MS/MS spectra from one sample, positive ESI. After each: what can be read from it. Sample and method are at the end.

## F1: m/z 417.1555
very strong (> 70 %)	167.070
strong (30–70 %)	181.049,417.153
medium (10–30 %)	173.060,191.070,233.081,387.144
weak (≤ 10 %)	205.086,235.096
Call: [M+H-H2O]+ of C22H26O9; best candidate, uncertain: Ciwujiatone, COc1cc(C(=O)C2COC(c3cc(OC)c(O)c(OC)c3)C2CO)cc(OC)c1O. Likely class: Furanoid lignans. (p = 0.60). Retention time: 5.0 min.
Assigned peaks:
m/z 417.153 precursor
m/z 387.144 C21H23O7+ (loss of CH2O)
m/z 235.096 C13H15O4+
m/z 233.081 C13H13O4+
m/z 205.086 C12H13O3+
m/z 191.070 C11H11O3+
m/z 181.049 C9H9O4+
m/z 173.060 C11H9O2+
m/z 167.070 C9H11O3+
Ranked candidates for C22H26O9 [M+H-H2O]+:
60% Ciwujiatone, COc1cc(C(=O)C2COC(c3cc(OC)c(O)c(OC)c3)C2CO)cc(OC)c1O
3% COc1cc(C2OCC3C2COC3(O)c2cc(OC)c(O)c(OC)c2)cc(OC)c1O (in silico)
37% not listed

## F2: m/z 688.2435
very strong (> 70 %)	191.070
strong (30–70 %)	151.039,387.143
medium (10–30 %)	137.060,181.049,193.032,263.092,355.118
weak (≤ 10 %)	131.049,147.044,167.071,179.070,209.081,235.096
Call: Best ion formula, uncertain: C34H42NO12S+. (p = 0.53). Retention time: 5.1 min.
Assigned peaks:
m/z 387.143 C21H23O7+
m/z 355.118 C20H19O6+
m/z 263.092 C14H15O5+
m/z 235.096 C13H15O4+
m/z 209.081 C11H13O4+
m/z 193.032 C10H9O2S+
m/z 191.070 C11H11O3+
m/z 181.049 C9H9O4+
m/z 179.070 C10H11O3+
m/z 167.071 C9H11O3+
m/z 151.039 C8H7O3+
m/z 147.044 C9H7O2+
m/z 137.060 C8H9O2+
m/z 131.049 C9H7O+

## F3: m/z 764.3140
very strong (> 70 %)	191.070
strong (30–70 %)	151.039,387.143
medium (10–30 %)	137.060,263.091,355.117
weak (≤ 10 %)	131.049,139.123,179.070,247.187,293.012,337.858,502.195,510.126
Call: Tentatively COc1cc(C2OC(c3cc(OC)c(OC(CO)C(O)c4ccc(OC5OC(CO)C(O)C(O)C5O)c(OC)c4)c(OC)c3)C3COCC23)ccc1O or a related isomer (C37H46O16, [M+NH4]+). (p = 0.52). Retention time: 5.1 min.
Assigned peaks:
m/z 510.126 C22H24NO13+
m/z 387.143 C21H23O7+
m/z 355.117 C20H19O6+
m/z 263.091 C14H15O5+
m/z 191.070 C11H11O3+
m/z 179.070 C10H11O3+
m/z 151.039 C8H7O3+
m/z 137.060 C8H9O2+
m/z 131.049 C9H7O+

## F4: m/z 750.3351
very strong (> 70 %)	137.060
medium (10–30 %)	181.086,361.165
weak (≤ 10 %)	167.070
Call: Tentative formulas, best first: C37H52NO15+ (score 0.34, explains 72%). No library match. Retention time: 5.1 min.

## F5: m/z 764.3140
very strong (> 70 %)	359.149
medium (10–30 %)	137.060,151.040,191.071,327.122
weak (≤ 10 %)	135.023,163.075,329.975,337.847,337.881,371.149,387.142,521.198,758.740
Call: C37H50NO16+; most likely C37H46O16 as [M+NH4]+. No structure assigned. A better scan would help confirm this. (p = 0.81). Retention time: 5.1 min.
Assigned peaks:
m/z 371.149 C21H23O6+
m/z 359.149 C20H23O6+
m/z 327.122 C19H19O5+
m/z 191.071 C11H11O3+
m/z 163.075 C10H11O2+
m/z 151.040 C8H7O3+
m/z 137.060 C8H9O2+
Ranked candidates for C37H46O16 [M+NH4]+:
10% COc1cc(C(O)C(CO)Oc2c(OC)cc(C3Oc4c(OC)cc(C=CCO)cc4C3COC3OC(CO)C(O)C(O)C3O)cc2OC)ccc1O
90% not listed

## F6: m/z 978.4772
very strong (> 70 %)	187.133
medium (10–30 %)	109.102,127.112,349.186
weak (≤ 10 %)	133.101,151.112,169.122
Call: Best ion formula, uncertain: C42H76NO24+. Another ion of the same compound would help confirm this. (p = 0.69). Retention time: 5.2 min.
Assigned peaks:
m/z 349.186 C16H29O8+
m/z 187.133 C10H19O3+
m/z 169.122 C10H17O2+
m/z 151.112 C10H15O+
m/z 133.101 C10H13+
m/z 127.112 C8H15O+
m/z 109.102 C8H13+

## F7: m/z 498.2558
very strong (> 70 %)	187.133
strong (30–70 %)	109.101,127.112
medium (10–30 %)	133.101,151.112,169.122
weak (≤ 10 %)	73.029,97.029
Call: C21H40NO12+; most likely C21H36O12 as [M+NH4]+. No structure assigned. (p = 0.87). Retention time: 5.2 min.
Assigned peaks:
m/z 187.133 C10H19O3+
m/z 169.122 C10H17O2+
m/z 151.112 C10H15O+
m/z 133.101 C10H13+
m/z 127.112 C8H15O+
m/z 109.101 C8H13+
m/z 97.029 C5H5O2+
m/z 73.029 C3H5O2+

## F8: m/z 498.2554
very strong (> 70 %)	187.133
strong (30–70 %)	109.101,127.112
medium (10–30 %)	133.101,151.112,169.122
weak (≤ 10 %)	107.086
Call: C21H40NO12+; most likely C21H36O12 as [M+NH4]+. No structure assigned. (p = 0.87). Retention time: 5.2 min.
Assigned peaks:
m/z 187.133 C10H19O3+
m/z 169.122 C10H17O2+
m/z 151.112 C10H15O+
m/z 133.101 C10H13+
m/z 127.112 C8H15O+
m/z 109.101 C8H13+
m/z 107.086 C8H11+

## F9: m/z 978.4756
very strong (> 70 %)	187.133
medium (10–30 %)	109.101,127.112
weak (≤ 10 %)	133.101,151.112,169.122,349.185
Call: Fragments with one fitting formula: 169.122 C10H17O2+, 151.112 C10H15O+, 133.101 C10H13+, 127.112 C8H15O+, 109.101 C8H13+. Formula: undetermined. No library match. Retention time: 5.2 min.

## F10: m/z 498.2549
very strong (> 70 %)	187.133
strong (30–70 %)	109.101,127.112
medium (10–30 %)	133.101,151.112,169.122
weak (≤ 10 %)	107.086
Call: C21H40NO12+; most likely C21H36O12 as [M+NH4]+. No structure assigned. (p = 0.87). Retention time: 5.2 min.
Assigned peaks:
m/z 187.133 C10H19O3+
m/z 169.122 C10H17O2+
m/z 151.112 C10H15O+
m/z 133.101 C10H13+
m/z 127.112 C8H15O+
m/z 109.101 C8H13+
m/z 107.086 C8H11+

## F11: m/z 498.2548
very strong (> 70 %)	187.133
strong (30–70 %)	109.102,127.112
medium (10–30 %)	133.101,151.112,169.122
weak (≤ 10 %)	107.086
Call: C21H40NO12+; most likely C21H36O12 as [M+NH4]+. No structure assigned. (p = 0.87). Retention time: 5.2 min.
Assigned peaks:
m/z 187.133 C10H19O3+
m/z 169.122 C10H17O2+
m/z 151.112 C10H15O+
m/z 133.101 C10H13+
m/z 127.112 C8H15O+
m/z 109.102 C8H13+
m/z 107.086 C8H11+

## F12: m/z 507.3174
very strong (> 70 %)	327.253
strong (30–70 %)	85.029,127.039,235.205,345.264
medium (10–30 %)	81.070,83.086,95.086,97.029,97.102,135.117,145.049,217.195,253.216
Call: Best ion formula, uncertain: C25H47O10+. (p = 0.77). Retention time: 5.2 min.
Assigned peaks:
m/z 345.264 C19H37O5+
m/z 327.253 C19H35O4+
m/z 253.216 C16H29O2+
m/z 235.205 C16H27O+
m/z 217.195 C16H25+
m/z 145.049 C6H9O4+
m/z 135.117 C10H15+
m/z 127.039 C6H7O3+
m/z 97.102 C7H13+
m/z 97.029 C5H5O2+
m/z 95.086 C7H11+
m/z 85.029 C4H5O2+
m/z 83.086 C6H11+
m/z 81.070 C6H9+

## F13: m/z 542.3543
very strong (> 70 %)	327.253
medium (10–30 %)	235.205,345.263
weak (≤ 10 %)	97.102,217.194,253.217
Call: Ion formula C25H52NO11+; adduct and structure open. Another ion of the same compound would help confirm this. Some main peaks are unassigned, so the spectrum may be mixed. Retention time: 5.3 min.

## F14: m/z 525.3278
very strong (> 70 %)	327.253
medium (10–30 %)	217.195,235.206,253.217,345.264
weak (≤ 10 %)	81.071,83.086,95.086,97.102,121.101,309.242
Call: A weak lead: MGMG 16:0;O2, C25H48O11, [M+H]+. (p = 0.74). Retention time: 5.3 min.
Assigned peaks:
m/z 345.264 C19H37O5+
m/z 327.253 C19H35O4+
m/z 253.217 C16H29O2+
m/z 235.206 C16H27O+
m/z 217.195 C16H25+
m/z 121.101 C9H13+
m/z 97.102 C7H13+
m/z 95.086 C7H11+
m/z 83.086 C6H11+
m/z 81.071 C6H9+

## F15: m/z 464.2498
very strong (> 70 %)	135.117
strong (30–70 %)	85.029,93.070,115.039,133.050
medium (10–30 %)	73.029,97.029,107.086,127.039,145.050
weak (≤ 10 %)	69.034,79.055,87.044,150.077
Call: Tentatively CC1(C)C2C=C(COC3OC(COC4OCC(O)(CO)C4O)C(O)C(O)C3O)CC1C2 or a related isomer (C21H34O10, [M+NH4]+). (p = 0.51). Retention time: 5.3 min.
Assigned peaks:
m/z 150.077 C5H12NO4+
m/z 145.050 C6H9O4+
m/z 135.117 C10H15+
m/z 133.050 C5H9O4+
m/z 127.039 C6H7O3+
m/z 115.039 C5H7O3+
m/z 107.086 C8H11+
m/z 97.029 C5H5O2+
m/z 93.070 C7H9+
m/z 87.044 C4H7O2+
m/z 85.029 C4H5O2+
m/z 79.055 C6H7+
m/z 73.029 C3H5O2+
m/z 69.034 C4H5O+
Ranked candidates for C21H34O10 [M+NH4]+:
7% CC1(C)C2CC=C(COC3OC(COC4OCC(O)(CO)C4O)C(O)C(O)C3O)C1C2
6% CC1(C)C2CC=C(COC3OC(COC4OC(CO)C(O)C4O)C(O)C(O)C3O)C1C2
6% CC1(C)C2C=C(COC3OC(COC4OCC(O)(CO)C4O)C(O)C(O)C3O)CC1C2
5% CC1(C)C2CC=C(COC3OC(COC4OCC(O)C(O)C4O)C(O)C(O)C3O)C1C2
76% not listed

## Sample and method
Sample origin: Camellia japonica
Acquired on: Orbitrap Fusion
Setting: botanical garden, adult live plants
Material: leaf
Data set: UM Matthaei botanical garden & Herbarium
